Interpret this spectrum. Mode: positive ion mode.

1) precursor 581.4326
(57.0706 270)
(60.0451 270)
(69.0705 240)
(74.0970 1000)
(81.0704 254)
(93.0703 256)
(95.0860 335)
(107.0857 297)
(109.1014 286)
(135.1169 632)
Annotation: Best ion formula, uncertain: C36H57N2O4+. This ion alone may not settle the call. Estimated probability 0.50. Observed at 599 s.
Fragment ions: 109.1014 = C8H13+ | 107.0857 = C8H11+ | 95.0860 = C7H11+ | 93.0703 = C7H9+ | 81.0704 = C6H9+ | 74.0970 = C4H12N+ | 69.0705 = C5H9+ | 60.0451 = C2H6NO+ | 57.0706 = C4H9+

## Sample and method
Source given for the study: environmental samples
Instrument: Q Exactive HF
Preparation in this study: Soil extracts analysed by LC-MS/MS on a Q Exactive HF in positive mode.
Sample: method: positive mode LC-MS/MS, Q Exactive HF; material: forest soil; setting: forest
Study: Tuebingen Forest Soil Meta-Metabolome
